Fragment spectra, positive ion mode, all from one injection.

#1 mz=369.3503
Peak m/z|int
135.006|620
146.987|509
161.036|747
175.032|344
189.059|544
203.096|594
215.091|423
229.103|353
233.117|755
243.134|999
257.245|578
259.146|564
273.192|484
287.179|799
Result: Ion formula C27H45+; adduct and structure open. A better scan would help confirm this. Much of the strong signal is not assigned to this ion. Observed at 1705 s.

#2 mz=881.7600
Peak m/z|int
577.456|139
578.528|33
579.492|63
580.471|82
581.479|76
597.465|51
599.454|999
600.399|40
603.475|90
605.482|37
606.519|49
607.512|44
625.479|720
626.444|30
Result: Tentative composition C57H101O6+. A better scan would help confirm this. Observed at 1687 s.

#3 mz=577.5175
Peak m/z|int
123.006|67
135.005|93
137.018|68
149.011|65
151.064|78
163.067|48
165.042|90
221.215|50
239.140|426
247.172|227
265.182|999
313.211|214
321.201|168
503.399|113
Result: Ion formula C37H69O4+; adduct and structure open. A better scan would help confirm this. Observed at 1716 s.

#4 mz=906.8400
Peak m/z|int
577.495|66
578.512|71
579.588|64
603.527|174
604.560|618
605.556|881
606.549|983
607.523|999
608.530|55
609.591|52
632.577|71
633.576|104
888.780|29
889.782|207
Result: Tentative composition C57H110NO6+. The selected precursor is its M+2 isotope peak. Observed at 1719 s.

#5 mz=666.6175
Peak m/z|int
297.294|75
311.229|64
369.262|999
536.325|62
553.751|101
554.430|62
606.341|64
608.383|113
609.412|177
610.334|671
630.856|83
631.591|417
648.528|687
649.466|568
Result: Tentative composition C45H80NO2+. A better scan would help confirm this. Much of the strong signal is not assigned to this ion. Observed at 1735 s.

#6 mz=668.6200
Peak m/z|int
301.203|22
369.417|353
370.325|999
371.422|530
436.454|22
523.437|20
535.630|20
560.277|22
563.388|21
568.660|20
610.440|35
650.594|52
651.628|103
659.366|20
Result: Tentative composition C41H82NO5+. A better scan would help confirm this. Observed at 1708 s.

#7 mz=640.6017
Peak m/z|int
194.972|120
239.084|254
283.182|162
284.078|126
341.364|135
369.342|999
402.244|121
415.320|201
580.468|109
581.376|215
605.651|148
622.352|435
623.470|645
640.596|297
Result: Tentative composition C43H78NO2+. A better scan would help confirm this. Much of the strong signal is not assigned to this ion. Observed at 1697 s.

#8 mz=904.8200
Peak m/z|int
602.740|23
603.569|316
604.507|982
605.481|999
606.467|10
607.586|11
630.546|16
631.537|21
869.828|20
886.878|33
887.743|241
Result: Tentative composition C57H108NO6+. The selected precursor is its M+2 isotope peak. Observed at 1683 s.

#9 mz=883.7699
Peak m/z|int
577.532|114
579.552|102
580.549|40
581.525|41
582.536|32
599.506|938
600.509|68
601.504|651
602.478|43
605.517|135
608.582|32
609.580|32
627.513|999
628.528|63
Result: Tentative composition C55H104NaO6+. A better scan would help confirm this. Observed at 1716 s.

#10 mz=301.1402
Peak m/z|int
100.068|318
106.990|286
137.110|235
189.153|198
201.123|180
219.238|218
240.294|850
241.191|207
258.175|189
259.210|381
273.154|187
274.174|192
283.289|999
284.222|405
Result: Tentative composition C16H22NaO4+. A better scan would help confirm this. Observed at 1726 s.

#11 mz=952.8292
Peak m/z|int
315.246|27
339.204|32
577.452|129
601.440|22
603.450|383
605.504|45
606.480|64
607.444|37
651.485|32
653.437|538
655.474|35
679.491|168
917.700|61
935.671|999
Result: Tentative composition C61H110NO6+. Much of the strong signal is not assigned to this ion. Observed at 1670 s.

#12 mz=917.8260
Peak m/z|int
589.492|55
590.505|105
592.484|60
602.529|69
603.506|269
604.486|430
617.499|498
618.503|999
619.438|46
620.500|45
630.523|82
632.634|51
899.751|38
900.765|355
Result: Tentative composition C57H109N2O6+. This ion alone may not settle the call. Much of the strong signal is not assigned to this ion. Observed at 1695 s.

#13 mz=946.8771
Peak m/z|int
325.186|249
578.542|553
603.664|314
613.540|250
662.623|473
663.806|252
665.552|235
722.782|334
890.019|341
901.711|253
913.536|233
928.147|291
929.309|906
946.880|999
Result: Tentative composition C60H116NO6+. Observed at 1685 s.

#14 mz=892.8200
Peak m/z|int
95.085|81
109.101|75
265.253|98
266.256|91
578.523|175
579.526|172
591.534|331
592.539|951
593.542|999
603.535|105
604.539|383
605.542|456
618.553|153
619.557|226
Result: Ion formula C56H108NO6+; adduct and structure open. The selected precursor is its M+2 isotope peak. Observed at 1697 s.

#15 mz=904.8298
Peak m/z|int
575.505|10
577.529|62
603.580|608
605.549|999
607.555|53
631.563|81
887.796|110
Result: Tentative composition C57H110NO6+. Observed at 1718 s.
Peak formulas, by exact mass: 605.549 C39H73O4+

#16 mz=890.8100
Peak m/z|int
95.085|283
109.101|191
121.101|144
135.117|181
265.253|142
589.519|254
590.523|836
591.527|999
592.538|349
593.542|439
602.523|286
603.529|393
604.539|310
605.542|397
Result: Ion formula C56H106NO6+; adduct and structure open. The selected precursor is its M+2 isotope peak. Observed at 1672 s.

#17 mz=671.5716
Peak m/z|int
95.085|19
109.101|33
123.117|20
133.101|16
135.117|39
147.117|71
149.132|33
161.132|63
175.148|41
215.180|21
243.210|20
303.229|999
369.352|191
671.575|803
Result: A weak lead: CE 18:2, C45H76O2, [M+Na]+. Observed at 1699 s.
Peak formulas, by exact mass: 147.117 C11H15+; 161.132 C12H17+; 175.148 C13H19+; 303.229 C18H32NaO2+; 369.352 C27H45+; 671.575 C45H76NaO2+ precursor

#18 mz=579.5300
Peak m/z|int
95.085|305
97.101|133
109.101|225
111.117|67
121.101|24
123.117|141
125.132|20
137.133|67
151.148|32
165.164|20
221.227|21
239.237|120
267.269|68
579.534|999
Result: Tentative composition C37H71O4+. Observed at 1717 s.
Peak formulas, by exact mass: 95.085 C7H11+; 97.101 C7H13+; 109.101 C8H13+; 111.117 C8H15+; 121.101 C9H13+; 123.117 C9H15+; 125.132 C9H17+; 137.133 C10H17+; 151.148 C11H19+; 165.164 C12H21+; 221.227 C16H29+; 239.237 C16H31O+; 267.269 C18H35O+; 579.534 C37H71O4+ precursor

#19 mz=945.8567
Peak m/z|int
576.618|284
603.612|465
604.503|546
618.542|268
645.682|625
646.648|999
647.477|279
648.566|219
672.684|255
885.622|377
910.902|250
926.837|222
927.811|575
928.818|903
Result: Tentative composition C59H113N2O6+. This ion alone may not settle the call. Observed at 1721 s.

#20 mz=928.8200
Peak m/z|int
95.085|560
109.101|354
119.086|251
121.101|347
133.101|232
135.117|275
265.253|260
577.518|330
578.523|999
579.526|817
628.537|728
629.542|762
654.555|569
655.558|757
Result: Ion formula C59H108NO6+; adduct and structure open. Likely class: Glycerolipids. The selected precursor is its M+2 isotope peak. Observed at 1670 s.

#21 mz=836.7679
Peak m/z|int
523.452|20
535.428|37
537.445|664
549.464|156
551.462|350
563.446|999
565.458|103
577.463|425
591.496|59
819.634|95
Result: Ion formula C52H102NO6+; adduct and structure open. A better scan would help confirm this. Much of the strong signal is not assigned to this ion. Observed at 1673 s.

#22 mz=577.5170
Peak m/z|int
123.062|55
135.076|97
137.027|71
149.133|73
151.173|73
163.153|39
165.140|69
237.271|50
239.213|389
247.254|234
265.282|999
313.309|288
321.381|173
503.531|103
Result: Ion formula C37H69O4+; adduct and structure open. A better scan would help confirm this. Much of the strong signal is not assigned to this ion. Observed at 1693 s.

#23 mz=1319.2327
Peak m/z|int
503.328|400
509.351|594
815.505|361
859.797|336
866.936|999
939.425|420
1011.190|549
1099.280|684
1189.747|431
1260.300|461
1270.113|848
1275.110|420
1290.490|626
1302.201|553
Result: Ion formula C90H160NO4+; adduct and structure open. This ion alone may not settle the call. Much of the strong signal is not assigned to this ion. Observed at 1738 s.

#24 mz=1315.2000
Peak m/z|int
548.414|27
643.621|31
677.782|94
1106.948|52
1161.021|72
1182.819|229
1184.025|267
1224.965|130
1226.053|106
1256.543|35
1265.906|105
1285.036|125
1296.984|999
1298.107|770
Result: Ion formula C90H156NO4+; adduct and structure open. This ion alone may not settle the call. Much of the strong signal is not assigned to this ion. Observed at 1701 s.

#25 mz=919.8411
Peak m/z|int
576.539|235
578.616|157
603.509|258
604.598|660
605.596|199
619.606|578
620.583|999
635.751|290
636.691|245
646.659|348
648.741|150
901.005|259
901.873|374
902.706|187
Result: Tentative composition C57H111N2O6+. This ion alone may not settle the call. Observed at 1715 s.

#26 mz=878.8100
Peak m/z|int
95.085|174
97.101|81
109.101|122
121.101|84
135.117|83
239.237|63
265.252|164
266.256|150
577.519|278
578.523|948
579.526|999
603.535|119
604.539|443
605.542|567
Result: Tentative composition C55H106NO6+. The selected precursor is its M+2 isotope peak. Observed at 1680 s.

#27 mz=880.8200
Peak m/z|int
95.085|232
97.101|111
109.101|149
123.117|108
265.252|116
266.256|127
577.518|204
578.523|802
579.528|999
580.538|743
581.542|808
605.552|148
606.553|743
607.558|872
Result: Tentative composition C55H108NO6+. The selected precursor is its M+2 isotope peak. Observed at 1720 s.

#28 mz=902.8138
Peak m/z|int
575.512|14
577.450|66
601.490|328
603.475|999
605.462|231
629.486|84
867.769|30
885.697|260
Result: Tentative composition C57H108NO6+. Much of the strong signal is not assigned to this ion. Observed at 1691 s.

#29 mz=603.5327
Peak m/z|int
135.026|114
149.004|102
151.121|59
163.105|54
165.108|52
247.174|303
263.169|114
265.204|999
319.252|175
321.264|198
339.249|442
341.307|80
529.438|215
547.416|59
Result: Ion formula C39H71O4+; adduct and structure open. A better scan would help confirm this. Much of the strong signal is not assigned to this ion. Observed at 1693 s.

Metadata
Source: Homo sapiens
Mass spectrometer: LTQ Velos ETD
Sample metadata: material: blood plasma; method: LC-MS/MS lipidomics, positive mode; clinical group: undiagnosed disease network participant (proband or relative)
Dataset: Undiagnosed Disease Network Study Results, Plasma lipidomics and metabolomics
